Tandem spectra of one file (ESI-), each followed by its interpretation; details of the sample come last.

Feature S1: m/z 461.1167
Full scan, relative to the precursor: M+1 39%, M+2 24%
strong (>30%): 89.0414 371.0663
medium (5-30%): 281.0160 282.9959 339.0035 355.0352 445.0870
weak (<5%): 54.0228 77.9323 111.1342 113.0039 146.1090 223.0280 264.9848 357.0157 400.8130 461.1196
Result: Candidate ion formulas, none certain: C25H19ClFN4O2-, score 0.15. Retention 264 s.

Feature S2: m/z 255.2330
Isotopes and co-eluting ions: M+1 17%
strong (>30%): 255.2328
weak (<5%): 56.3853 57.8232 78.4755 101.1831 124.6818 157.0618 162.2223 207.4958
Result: Tentative composition C16H31O2-. This scan alone may not settle the call. Retention 242 s.

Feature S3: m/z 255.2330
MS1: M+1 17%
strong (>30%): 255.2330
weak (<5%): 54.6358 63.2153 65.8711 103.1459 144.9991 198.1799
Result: Tentative composition C16H31O2-. This scan alone may not settle the call. Retention 192 s.

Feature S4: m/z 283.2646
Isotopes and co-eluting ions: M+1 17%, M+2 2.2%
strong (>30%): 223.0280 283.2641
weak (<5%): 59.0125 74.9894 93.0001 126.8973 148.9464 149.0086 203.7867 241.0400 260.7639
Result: Tentative composition C18H35O2-. Much of the strong signal is not assigned to this ion. Retention 272 s.

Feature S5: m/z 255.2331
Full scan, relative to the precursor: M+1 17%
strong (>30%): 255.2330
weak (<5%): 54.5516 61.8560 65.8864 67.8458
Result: Tentative composition C16H31O2-. This scan alone may not settle the call. Retention 259 s.

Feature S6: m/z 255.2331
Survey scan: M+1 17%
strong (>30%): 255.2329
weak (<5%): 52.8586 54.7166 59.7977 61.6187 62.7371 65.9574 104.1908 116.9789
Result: Tentative composition C16H31O2-. This scan alone may not settle the call. Retention 267 s.

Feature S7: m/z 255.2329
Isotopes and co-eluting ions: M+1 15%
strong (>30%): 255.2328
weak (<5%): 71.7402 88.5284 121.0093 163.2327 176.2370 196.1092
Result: Tentative composition C16H31O2-. This scan alone may not settle the call. Retention 184 s.

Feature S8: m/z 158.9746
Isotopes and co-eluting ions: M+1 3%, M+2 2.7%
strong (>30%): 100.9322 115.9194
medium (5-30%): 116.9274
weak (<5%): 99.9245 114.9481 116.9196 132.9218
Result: Reads as inorganic or metal-containing ion. (p = 0.80). Retention 285 s.

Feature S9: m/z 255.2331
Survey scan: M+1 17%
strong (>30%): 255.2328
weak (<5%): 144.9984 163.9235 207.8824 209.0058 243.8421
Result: The ion is C16H31O2-. Retention 201 s.

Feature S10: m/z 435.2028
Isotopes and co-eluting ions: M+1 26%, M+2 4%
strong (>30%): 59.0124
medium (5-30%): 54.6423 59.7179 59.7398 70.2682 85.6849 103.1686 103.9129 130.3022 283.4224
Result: Tentative composition C23H31O8-. This scan alone may not settle the call. Retention 232 s.

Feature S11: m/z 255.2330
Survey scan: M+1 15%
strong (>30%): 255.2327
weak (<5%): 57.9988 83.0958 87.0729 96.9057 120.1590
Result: The ion is C16H31O2-. Retention 234 s.

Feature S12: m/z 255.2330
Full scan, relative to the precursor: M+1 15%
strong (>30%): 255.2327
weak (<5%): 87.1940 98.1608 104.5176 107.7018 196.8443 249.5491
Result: The ion is C16H31O2-. This scan alone may not settle the call. Retention 209 s.

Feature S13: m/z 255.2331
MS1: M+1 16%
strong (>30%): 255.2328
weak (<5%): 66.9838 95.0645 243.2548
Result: The ion is C16H31O2-. Retention 276 s.

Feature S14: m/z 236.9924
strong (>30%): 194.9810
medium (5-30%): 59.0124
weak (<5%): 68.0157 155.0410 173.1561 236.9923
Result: Candidate ion formulas, none certain: C11H10BrO-, score 0.24. Retention 283 s.

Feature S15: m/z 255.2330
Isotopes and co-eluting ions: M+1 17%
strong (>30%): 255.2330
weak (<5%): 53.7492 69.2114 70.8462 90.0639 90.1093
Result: Tentative composition C16H31O2-. This scan alone may not settle the call. Retention 293 s.

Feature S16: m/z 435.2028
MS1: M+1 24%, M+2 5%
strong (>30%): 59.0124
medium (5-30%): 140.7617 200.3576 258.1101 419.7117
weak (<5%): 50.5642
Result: Tentative composition C23H31O8-. This scan alone may not settle the call. Retention 224 s.

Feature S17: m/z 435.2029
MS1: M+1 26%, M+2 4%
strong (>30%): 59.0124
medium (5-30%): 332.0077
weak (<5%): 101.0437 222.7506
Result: The ion is C23H31O8-. This scan alone may not settle the call. Retention 266 s.

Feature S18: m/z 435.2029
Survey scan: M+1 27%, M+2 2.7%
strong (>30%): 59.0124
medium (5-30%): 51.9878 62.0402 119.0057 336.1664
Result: Tentative composition C23H31O8-. This scan alone may not settle the call. Retention 216 s.

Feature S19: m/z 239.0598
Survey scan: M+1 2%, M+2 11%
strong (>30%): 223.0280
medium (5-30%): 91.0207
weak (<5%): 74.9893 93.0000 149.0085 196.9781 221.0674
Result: Candidate ion formulas, none certain: C8H15O6S-, score 0.22; C11H12ClN2O2-, score 0.14. Retention 284 s.

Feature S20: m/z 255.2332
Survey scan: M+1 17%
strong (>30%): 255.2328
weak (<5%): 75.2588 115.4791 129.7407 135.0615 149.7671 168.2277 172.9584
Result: Tentative composition C16H31O2-. This scan alone may not settle the call. Retention 284 s.

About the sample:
Species: Homo sapiens
Acquired on: Thermo Scientific Q Exactive Orbitrap
Material: cerebrospinal fluid
Method: lipidomics negative mode
Clinical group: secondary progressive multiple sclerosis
Time: run-in end (before transplantation)
Treatment: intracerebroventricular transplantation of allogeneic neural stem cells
This injection: time group: REND
Data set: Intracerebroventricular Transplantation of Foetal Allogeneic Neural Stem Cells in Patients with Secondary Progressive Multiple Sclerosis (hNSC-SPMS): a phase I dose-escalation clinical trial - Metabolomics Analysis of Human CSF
